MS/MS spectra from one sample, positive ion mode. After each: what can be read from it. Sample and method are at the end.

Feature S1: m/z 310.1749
strong (>30%): 70.066 [C4H8N+] 120.081 [C8H10N+] 177.102 [C10H13N2O+] 213.124 [C10H17N2O3+ loss of C5H7NO] 310.175 [C15H24N3O4+ (precursor)]
medium (5-30%): 84.045 [C4H6NO+] 84.081 [C5H10N+] 86.097 [C5H12N+] 98.060 [C5H8NO+] 116.071 [C5H10NO2+] 121.084 126.055 [C6H8NO2+] 136.076 [C8H10NO+] 165.055 [C9H9O3+] 166.086 [C9H12NO2+] 178.106 182.081 [C9H12NO3+] 195.113 [C10H15N2O2+] 205.097 [C11H13N2O2+] 214.127 264.122 [C14H18NO4+ loss of CH6N2] 292.118
Interpretation: [M+H]+ of C15H23N3O4; a weak lead is Pro-Pro-Pro, O=C(O)C1CCCN1C(=O)C1CCCN1C(=O)C1CCCN1 or something close to it. RT = 0.6 min.
Candidates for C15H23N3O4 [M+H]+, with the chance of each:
  Pro-Pro-Pro, O=C(O)C1CCCN1C(=O)C1CCCN1C(=O)C1CCCN1: 0.61
  other: 0.39

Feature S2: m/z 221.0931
strong (>30%): 70.066 [C4H8N+] 72.081 84.081 [C5H10N+] 86.097 128.071 [C6H10NO2+ loss of C5H3NO] 133.032 157.076 [C10H9N2+ loss of CH2O2 + H2O] 158.060 [C10H8NO+ loss of CH5NO2] 175.087 [C10H11N2O+ loss of CH2O2] 176.074 203.082 [C11H11N2O2+ loss of H2O]
medium (5-30%): 61.011 74.060 [C3H8NO+] 88.039 [C3H6NO2+] 110.071 119.049 [C8H7O+] 130.065 [C9H8N+ loss of C2H5NO3] 136.076 [C8H10NO+ loss of C3H3NO2] 150.059 174.112 204.066 [C11H10NO3+ loss of NH3] 221.093 [C11H13N2O3+ (precursor)]
Interpretation: Ion C11H13N2O3+, likely [M+H]+ of C11H12N2O3; structure open. RT = 0.5 min.
Candidates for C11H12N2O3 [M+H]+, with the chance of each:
  Oxindolylalanine, NC(CC1C(=O)Nc2ccccc21)C(=O)O: 0.36
  other: 0.64

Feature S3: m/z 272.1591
strong (>30%): 70.065 [C4H8N+] 127.087 [C6H11N2O+] 155.082 [C7H11N2O2+]
medium (5-30%): 72.081 [C4H10N+] 84.081 [C5H10N+] 86.097 [C5H12N+] 116.071 [C5H10NO2+] 128.090 133.032 159.077 [C6H11N2O3+] 173.092 [C7H13N2O3+ loss of C5H9NO] 215.139 [C10H19N2O3+ loss of C2H3NO] 255.134 [C12H19N2O4+ loss of NH3] 272.160 [C12H22N3O4+ (precursor)]
weak (<5%): 71.069 128.071 129.102 130.086 156.085 158.092 226.119 [C10H16N3O3+ loss of C2H6O] 226.155
Interpretation: [M+H]+ of C12H21N3O4; a weak lead is Gly-Pro-Val, CC(C)C(NC(=O)C1CCCN1C(=O)CN)C(=O)O or something close to it. RT = 0.5 min.
Candidates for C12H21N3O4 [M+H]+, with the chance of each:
  Gly-Pro-Val, CC(C)C(NC(=O)C1CCCN1C(=O)CN)C(=O)O: 0.66
  other: 0.34

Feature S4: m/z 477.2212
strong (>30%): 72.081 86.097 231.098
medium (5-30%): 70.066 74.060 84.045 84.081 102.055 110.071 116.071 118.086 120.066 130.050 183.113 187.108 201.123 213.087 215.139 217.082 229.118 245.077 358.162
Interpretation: By mass alone: 130.050 C5H8NO3+, 120.066 C4H10NO3+, 118.086 C5H12NO2+, 116.071 C5H10NO2+, 110.071 C5H8N3+, 102.055 C4H8NO2+, 86.097 C5H12N+, 84.081 C5H10N+, 84.045 C4H6NO+, 74.060 C3H8NO+, 72.081 C4H10N+, 70.066 C4H8N+. Often a marker: 86.097 (leucine or isoleucine immonium), 84.045 (glutamate or glutamine fragment), 70.066 (proline immonium); isomers are possible. RT = 0.5 min

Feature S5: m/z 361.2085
strong (>30%): 86.097 [C5H12N+]
medium (5-30%): 70.065 [C4H8N+] 72.081 [C4H10N+] 74.060 [C3H8NO+] 84.045 [C4H6NO+] 101.071 [C4H9N2O+] 102.055 [C4H8NO2+] 118.086 [C5H12NO2+] 120.066 [C4H10NO3+] 129.102 [C6H13N2O+] 131.118 [C6H15N2O+] 175.108 [C7H15N2O3+] 181.061 [C8H9N2O3+] 187.144 [C9H19N2O2+] 196.144 [C10H18N3O+] 197.129 [C10H17N2O2+] 201.123 [C9H17N2O3+] 215.139 [C10H19N2O3+] 217.082 [C8H13N2O5+] 230.114 [C9H16N3O4+] 242.150 [C11H20N3O3+] 245.076 [C9H13N2O6+]
Interpretation: [M+H]+ of C15H28N4O6; a weak lead is Leu-Gln-Thr, CC(C)CC(N)C(=O)NC(CCC(N)=O)C(=O)NC(C(=O)O)C(C)O or something close to it. RT = 0.5 min.
Candidates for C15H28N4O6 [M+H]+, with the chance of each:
  Leu-Gln-Thr, CC(C)CC(N)C(=O)NC(CCC(N)=O)C(=O)NC(C(=O)O)C(C)O: 0.33
  Leu-Thr-Gln, CC(C)CC(N)C(=O)NC(C(=O)NC(CCC(N)=O)C(=O)O)C(C)O: 0.05
  Ile-Gln-Thr, CCC(C)C(N)C(=O)NC(CCC(N)=O)C(=O)NC(C(=O)O)C(C)O: 0.05
  other: 0.57

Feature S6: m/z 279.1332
strong (>30%): 70.066 [C4H8N+]
medium (5-30%): 120.081 [C8H10N+] 234.113 [C13H16NO3+ loss of CH3NO] 262.107 [C14H16NO4+ loss of NH3] 279.134 [C14H19N2O4+ (precursor)]
weak (<5%): 71.069 84.045 84.081 [C5H10N+] 86.097 91.054 104.053 130.065 131.058 132.081 133.032 150.058 156.081 198.092 214.144 216.103 242.139 260.149
Interpretation: [M+H]+ of C14H18N2O4; a weak lead is prolyltyrosine, O=C(O)C(Cc1ccc(O)cc1)NC(=O)C1CCCN1 or something close to it. RT = 0.6 min.
Candidates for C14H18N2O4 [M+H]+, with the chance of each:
  prolyltyrosine, O=C(O)C(Cc1ccc(O)cc1)NC(=O)C1CCCN1: 0.64
  other: 0.36

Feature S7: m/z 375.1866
strong (>30%): 72.081 [C4H10N+] 84.045 [C4H6NO+] 86.097 [C5H12N+] 147.077 [C5H11N2O3+]
medium (5-30%): 70.066 [C4H8N+] 84.081 [C5H10N+] 101.071 [C4H9N2O+] 102.055 [C4H8NO2+] 118.086 [C5H12NO2+] 129.066 [C5H9N2O2+] 129.102 [C6H13N2O+] 130.050 [C5H8NO3+] 134.045 [C4H8NO4+] 183.113 [C9H15N2O2+] 200.140 [C9H18N3O2+] 201.124 [C9H17N2O3+] 212.103 [C9H14N3O3+] 215.139 [C10H19N2O3+] 229.118 [C10H17N2O4+] 240.098 [C10H14N3O4+] 243.134 [C11H19N2O4+] 357.177 [C15H25N4O6+ loss of H2O]
Interpretation: [M+H]+ of C15H26N4O7; a weak lead is Leu-Asp-Gln, CC(C)CC(N)C(=O)NC(CC(=O)O)C(=O)NC(CCC(N)=O)C(=O)O or something close to it. RT = 0.5 min.
Candidates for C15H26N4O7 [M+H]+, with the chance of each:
  Leu-Asp-Gln, CC(C)CC(N)C(=O)NC(CC(=O)O)C(=O)NC(CCC(N)=O)C(=O)O: 0.16
  other: 0.84

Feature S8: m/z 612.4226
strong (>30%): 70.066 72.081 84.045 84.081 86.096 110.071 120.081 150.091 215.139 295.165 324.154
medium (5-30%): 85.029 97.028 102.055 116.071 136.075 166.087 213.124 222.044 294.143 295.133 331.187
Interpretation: Ranked ion formulas (unconfirmed): C32H58N3O8+, score 0.18. By mass alone: 120.081 C8H10N+, 116.071 C5H10NO2+, 102.055 C4H8NO2+, 86.096 C5H12N+, 85.029 C4H5O2+, 84.081 C5H10N+, 84.045 C4H6NO+, 72.081 C4H10N+, 70.066 C4H8N+. Often a marker: 120.081 (phenylalanine immonium), 86.096 (leucine or isoleucine immonium), 84.081 (lysine or pipecolate immonium); isomers are possible. RT = 0.6 min

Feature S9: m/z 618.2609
strong (>30%): 70.066 [C4H8N+] 85.029 [C4H5O2+] 86.097 [C5H12N+] 258.133 [C12H20NO5+] 276.144 [C12H22NO6+]
medium (5-30%): 72.081 [C4H10N+] 84.045 [C4H6NO+] 84.081 [C5H10N+] 88.039 [C3H6NO2+] 97.029 [C5H5O2+] 102.055 [C4H8NO2+] 110.072 127.040 [C6H7O3+] 129.102 130.050 [C5H8NO3+] 132.102 [C6H14NO2+] 137.046 145.050 [C6H9O4+] 147.077 187.072 230.139 [C11H20NO4+] 277.147
Interpretation: Ion formula C24H44NO17+; adduct and structure open. A better scan would help confirm this. RT = 0.5 min

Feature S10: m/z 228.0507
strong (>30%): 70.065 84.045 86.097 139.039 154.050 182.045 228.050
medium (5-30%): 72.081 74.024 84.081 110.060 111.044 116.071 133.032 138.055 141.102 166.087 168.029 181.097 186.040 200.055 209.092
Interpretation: Ion formula C9H10NO6+; adduct and structure open. RT = 0.6 min

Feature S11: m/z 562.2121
strong (>30%): 73.029 [C3H5O2+] 280.118 [C14H18NO5+]
medium (5-30%): 57.034 [C3H5O+] 69.034 [C4H5O+] 70.066 [C4H8N+] 72.081 [C4H10N+] 84.045 [C4H6NO+] 85.029 [C4H5O2+] 86.097 [C5H12N+] 97.029 [C5H5O2+] 102.055 [C4H8NO2+] 115.039 [C5H7O3+] 120.081 [C8H10N+] 132.081 [C9H10N+] 143.118 147.077 166.087 [C9H12NO2+] 215.139 234.113 [C13H16NO3+] 252.123 [C13H18NO4+] 262.107 [C14H16NO4+] 281.121
Interpretation: Ion formula probably C24H36NO14+. RT = 0.6 min

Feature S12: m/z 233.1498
strong (>30%): 74.060 [C3H8NO+] 132.102 [C6H14NO2+]
medium (5-30%): 56.050 [C3H6N+] 70.065 [C4H8N+] 86.097 [C5H12N+] 101.071 [C4H9N2O+] 187.144 [C9H19N2O2+ loss of CH2O2] 215.139 [C10H19N2O3+ loss of H2O] 233.150 [C10H21N2O4+ (precursor)]
weak (<5%): 58.066 72.081 75.064 84.045 112.087 133.105 142.123 169.134 188.148
Interpretation: Ion C10H21N2O4+, likely [M+H]+ of C10H20N2O4; structure open. RT = 0.6 min.
Candidates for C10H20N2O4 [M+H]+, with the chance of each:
  Threonylleucine, CC(C)CC(NC(=O)C(N)C(C)O)C(=O)O: 0.30
  Thr-Ile, CCC(C)C(NC(=O)C(N)C(C)O)C(=O)O: 0.10
  other: 0.60

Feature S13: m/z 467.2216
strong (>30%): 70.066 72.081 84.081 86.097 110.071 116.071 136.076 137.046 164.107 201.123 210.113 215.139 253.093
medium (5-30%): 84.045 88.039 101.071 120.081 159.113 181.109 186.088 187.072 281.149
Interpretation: By mass alone: 120.081 C8H10N+, 116.071 C5H10NO2+, 101.071 C4H9N2O+, 88.039 C3H6NO2+, 86.097 C5H12N+, 84.081 C5H10N+, 84.045 C4H6NO+, 72.081 C4H10N+, 70.066 C4H8N+. Often a marker: 120.081 (phenylalanine immonium), 86.097 (leucine or isoleucine immonium), 84.081 (lysine or pipecolate immonium); isomers are possible. RT = 0.5 min

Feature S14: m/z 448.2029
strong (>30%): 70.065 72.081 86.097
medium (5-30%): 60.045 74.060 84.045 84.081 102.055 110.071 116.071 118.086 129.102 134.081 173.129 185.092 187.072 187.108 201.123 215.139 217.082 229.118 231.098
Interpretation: By mass alone: 134.081 C5H12NO3+, 118.086 C5H12NO2+, 116.071 C5H10NO2+, 102.055 C4H8NO2+, 86.097 C5H12N+, 84.081 C5H10N+, 84.045 C4H6NO+, 74.060 C3H8NO+, 72.081 C4H10N+, 70.065 C4H8N+, 60.045 C2H6NO+. Often a marker: 86.097 (leucine or isoleucine immonium), 84.081 (lysine or pipecolate immonium), 84.045 (glutamate or glutamine fragment); isomers are possible. RT = 0.5 min

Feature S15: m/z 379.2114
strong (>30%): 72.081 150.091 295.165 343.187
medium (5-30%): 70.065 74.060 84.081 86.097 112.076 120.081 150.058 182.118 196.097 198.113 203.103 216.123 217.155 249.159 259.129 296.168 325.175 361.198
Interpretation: By mass alone: 120.081 C8H10N+, 86.097 C5H12N+, 84.081 C5H10N+, 74.060 C3H8NO+, 72.081 C4H10N+, 70.065 C4H8N+. Often a marker: 70.065 (proline immonium); isomers are possible. RT = 0.5 min

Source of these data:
Organism: Mus musculus
MS platform: QExactive
Material: feces
Strain: DBA/2J
Time: 2 weeks
Dataset: Mouse Paroxetine administration
